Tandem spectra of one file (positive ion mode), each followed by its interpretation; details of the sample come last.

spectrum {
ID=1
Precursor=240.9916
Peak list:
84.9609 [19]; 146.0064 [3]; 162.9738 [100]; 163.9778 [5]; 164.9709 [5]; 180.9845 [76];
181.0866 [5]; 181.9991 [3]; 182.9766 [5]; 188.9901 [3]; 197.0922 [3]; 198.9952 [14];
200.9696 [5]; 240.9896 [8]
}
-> Reads as inorganic or metal-containing ion. RT 171 s.

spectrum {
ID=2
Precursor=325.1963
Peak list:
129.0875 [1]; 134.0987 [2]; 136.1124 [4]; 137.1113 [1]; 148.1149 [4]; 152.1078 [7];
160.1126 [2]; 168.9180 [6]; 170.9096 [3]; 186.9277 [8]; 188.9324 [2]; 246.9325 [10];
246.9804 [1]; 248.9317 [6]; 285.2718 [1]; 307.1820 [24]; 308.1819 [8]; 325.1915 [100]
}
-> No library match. Formula: undetermined. Small ions: 160.1126 C11H14N+, 136.1124 C9H14N+. RT 171 s.

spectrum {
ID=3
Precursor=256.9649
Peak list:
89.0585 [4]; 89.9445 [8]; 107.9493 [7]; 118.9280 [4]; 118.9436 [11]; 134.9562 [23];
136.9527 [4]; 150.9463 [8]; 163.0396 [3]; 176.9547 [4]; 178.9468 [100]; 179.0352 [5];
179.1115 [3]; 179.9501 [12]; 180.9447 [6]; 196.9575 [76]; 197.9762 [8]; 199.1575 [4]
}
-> Reads as inorganic or metal-containing ion. RT 171 s.

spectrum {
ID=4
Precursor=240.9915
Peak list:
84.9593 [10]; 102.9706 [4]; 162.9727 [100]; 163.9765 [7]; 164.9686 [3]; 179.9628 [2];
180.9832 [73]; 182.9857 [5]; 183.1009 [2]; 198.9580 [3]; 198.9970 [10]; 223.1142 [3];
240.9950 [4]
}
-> Reads as inorganic or metal-containing ion. This scan alone may not settle the call. RT 186 s.

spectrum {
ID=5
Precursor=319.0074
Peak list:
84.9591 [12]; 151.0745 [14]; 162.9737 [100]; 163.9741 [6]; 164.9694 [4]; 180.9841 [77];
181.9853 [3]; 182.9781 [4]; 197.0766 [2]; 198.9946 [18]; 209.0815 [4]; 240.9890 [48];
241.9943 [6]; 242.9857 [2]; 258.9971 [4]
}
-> Reads as inorganic or metal-containing ion. RT 186 s.

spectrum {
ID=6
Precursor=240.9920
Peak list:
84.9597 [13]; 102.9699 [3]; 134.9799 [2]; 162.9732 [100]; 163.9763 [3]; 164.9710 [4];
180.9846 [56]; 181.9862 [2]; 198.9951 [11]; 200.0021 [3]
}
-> Reads as inorganic or metal-containing ion. RT 187 s.

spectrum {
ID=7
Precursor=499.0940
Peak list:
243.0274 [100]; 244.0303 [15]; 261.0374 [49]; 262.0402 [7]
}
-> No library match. Formula candidates: C21H23O12S+, score 0.62. If right, neutral C21H22O12S, [M+H]+. RT 194 s.

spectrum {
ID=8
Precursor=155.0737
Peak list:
71.0497 [2]; 79.0215 [43]; 81.0701 [12] (C6H9+); 85.0652 [9] (C5H9O+); 95.0490 [29] (C6H7O+); 109.0650 [81] (C7H9O+);
110.0684 [7]; 113.0596 [9] (C6H9O2+); 127.0753 [4] (C7H11O2+); 137.0601 [44] (C8H9O2+); 138.0623 [3]; 155.0708 [100] (C8H11O3+ (precursor))
}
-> Likely formula C8H10O3 ([M+H]+, ion C8H11O3+). RT 196 s.

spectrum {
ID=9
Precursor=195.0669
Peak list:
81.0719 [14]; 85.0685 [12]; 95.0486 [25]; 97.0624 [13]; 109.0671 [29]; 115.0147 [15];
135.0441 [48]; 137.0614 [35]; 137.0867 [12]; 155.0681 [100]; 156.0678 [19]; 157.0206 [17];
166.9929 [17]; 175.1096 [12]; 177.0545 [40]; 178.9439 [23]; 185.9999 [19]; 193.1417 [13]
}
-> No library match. Formula: undetermined. Mass differences fit H2O to 177.0545, C2H4O2 to 135.0441. RT 196 s.

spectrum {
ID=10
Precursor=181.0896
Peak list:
101.0026 [5]; 121.0650 [2]; 163.0392 [53]; 163.0758 [100] (C10H11O2+); 164.0428 [7]; 164.0796 [13];
181.0864 [25] (C10H13O3+ (precursor))
}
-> Likely formula C10H12O3 ([M+H]+, ion C10H13O3+). RT 199 s.

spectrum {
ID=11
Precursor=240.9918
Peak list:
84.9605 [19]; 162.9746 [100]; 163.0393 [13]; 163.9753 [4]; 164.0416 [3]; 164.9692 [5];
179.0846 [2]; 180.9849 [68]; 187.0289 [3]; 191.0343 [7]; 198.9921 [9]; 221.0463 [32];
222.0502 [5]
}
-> Reads as inorganic or metal-containing ion. RT 206 s.

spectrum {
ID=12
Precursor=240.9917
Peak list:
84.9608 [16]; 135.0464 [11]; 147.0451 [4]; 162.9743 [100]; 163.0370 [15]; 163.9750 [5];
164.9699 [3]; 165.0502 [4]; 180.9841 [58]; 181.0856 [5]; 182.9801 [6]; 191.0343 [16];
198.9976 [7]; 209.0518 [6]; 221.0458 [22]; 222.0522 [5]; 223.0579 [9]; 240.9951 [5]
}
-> Reads as inorganic or metal-containing ion. This scan alone may not settle the call. RT 208 s.

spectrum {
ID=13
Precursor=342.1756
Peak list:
79.0198 [2]; 163.0756 [5] (C10H11O2+); 177.0571 [4]; 198.0751 [2]; 209.1003 [3]; 209.1054 [4];
216.9765 [2]; 237.0851 [3]; 265.0852 [35] (C17H13O3+); 266.0888 [8]; 279.1052 [3]; 282.0874 [3];
297.1119 [100] (C18H17O4+); 297.1721 [3]; 298.1185 [17]; 299.1289 [11] (C18H19O4+); 301.0198 [3]; 327.2063 [2]
}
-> Best ion formula, uncertain: C20H24NO4+. RT 215 s.

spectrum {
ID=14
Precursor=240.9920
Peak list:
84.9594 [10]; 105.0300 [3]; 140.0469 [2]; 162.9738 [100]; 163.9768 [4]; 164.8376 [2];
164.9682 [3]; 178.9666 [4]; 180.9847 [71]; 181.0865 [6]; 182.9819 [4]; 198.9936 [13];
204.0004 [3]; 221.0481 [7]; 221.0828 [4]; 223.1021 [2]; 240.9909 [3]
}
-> Reads as inorganic or metal-containing ion. RT 220 s.

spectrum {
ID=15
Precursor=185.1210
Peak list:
67.0564 [4]; 83.0863 [12] (C6H11+); 91.0534 [7] (C7H7+); 93.0700 [89] (C7H9+); 94.0732 [7]; 97.0653 [8] (C6H9O+);
111.0802 [100] (C7H11O+); 112.0839 [11]; 121.1010 [30] (C9H13+); 125.0598 [17] (C7H9O2+); 139.1122 [10] (C9H15O+); 143.0702 [17] (C7H11O3+);
145.1067 [4]; 149.0958 [13] (C10H13O+); 163.1175 [4]; 167.1063 [56] (C10H15O2+); 168.1087 [6]; 185.1174 [14] (C10H17O3+ (precursor))
}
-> Likely formula C10H16O3 ([M+H]+, ion C10H17O3+). RT 237 s.

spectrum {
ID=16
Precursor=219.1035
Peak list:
81.0317 [5]; 131.0507 [40] (C9H7O+); 132.0522 [10]; 134.9547 [12]; 141.0707 [7] (C11H9+); 147.1165 [17] (C11H15+);
159.0041 [13]; 167.1084 [7]; 173.0958 [65] (C12H13O+); 174.1003 [6]; 176.9593 [6]; 178.9467 [43];
181.1247 [8]; 185.1122 [6]; 191.1102 [5]; 196.9557 [12]; 217.1059 [15]; 219.1014 [100] (C13H15O3+ (precursor))
}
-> Best ion formula, uncertain: C13H15O3+. RT 244 s.

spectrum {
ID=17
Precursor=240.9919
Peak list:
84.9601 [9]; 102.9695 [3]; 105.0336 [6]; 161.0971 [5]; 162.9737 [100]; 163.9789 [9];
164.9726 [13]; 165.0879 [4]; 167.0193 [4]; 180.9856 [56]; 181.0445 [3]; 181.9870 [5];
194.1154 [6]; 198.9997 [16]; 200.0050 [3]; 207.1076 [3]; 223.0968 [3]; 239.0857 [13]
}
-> Reads as inorganic or metal-containing ion. RT 245 s.

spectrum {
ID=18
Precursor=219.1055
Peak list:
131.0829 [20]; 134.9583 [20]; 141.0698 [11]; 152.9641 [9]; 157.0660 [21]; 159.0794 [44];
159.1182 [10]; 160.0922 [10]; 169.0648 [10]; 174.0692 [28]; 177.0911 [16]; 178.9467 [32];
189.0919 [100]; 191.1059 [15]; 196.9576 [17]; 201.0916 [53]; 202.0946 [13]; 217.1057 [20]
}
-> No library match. Formula: undetermined. RT 263 s.

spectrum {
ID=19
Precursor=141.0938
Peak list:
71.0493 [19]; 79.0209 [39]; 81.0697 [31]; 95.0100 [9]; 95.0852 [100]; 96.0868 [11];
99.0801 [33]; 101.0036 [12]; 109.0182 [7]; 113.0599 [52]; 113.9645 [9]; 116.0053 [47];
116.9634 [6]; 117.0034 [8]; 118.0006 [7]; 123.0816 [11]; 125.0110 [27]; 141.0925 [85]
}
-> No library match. Formula: undetermined. Mass differences fit H2O to 123.0816. Small ions: 123.0816 C8H11O+. RT 292 s.

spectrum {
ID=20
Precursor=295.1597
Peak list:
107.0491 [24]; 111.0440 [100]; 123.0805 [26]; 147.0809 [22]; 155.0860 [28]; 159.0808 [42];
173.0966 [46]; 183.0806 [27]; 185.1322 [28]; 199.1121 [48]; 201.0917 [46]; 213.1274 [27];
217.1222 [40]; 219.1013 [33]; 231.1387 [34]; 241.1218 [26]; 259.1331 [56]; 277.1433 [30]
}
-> Probably not a sample metabolite as such: calcium adduct ion, CaC15H27O3+. RT 297 s.

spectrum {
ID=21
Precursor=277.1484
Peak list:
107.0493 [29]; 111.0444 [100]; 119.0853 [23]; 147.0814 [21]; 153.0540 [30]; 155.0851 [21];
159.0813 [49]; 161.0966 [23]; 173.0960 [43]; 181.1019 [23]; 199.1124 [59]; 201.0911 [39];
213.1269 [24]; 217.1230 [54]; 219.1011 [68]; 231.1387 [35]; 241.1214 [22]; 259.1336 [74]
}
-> Probably not a sample metabolite as such: calcium adduct ion, CaC15H25O2+. RT 297 s.

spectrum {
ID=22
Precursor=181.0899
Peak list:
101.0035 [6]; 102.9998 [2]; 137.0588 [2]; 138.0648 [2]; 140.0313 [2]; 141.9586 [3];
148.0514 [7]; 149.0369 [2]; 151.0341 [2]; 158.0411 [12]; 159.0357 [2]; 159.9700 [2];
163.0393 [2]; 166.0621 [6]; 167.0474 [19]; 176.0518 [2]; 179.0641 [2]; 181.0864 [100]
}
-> Best ion formula, uncertain: C10H13O3+. RT 313 s.

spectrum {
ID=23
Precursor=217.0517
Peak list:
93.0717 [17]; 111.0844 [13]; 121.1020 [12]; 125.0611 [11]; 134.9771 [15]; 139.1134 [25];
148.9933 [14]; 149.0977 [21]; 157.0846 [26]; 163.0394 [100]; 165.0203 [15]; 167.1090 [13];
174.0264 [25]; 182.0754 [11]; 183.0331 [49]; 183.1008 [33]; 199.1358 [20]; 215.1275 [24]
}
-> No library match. Formula: undetermined. RT 318 s.

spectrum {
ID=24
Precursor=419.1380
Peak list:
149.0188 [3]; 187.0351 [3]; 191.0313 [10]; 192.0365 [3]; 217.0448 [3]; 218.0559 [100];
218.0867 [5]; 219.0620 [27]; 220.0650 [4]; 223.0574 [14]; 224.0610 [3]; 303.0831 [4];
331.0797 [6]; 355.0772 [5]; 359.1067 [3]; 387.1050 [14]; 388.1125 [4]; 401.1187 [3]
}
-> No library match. Formula candidates: C21H22F2N2O3P+, score 0.90. If right, neutral C21H21F2N2O3P, [M+H]+. RT 323 s.

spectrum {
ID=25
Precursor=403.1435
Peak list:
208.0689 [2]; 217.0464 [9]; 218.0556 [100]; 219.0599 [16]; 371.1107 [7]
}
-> Best ion formula, uncertain: C21H23O8+. This ion alone may not settle the call. RT 338 s.

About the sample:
Instrument: Maxis II HD Bruker q-TOF
Sample: material: NIH natural products library plate 15; method: filtering window 4 Da
Project: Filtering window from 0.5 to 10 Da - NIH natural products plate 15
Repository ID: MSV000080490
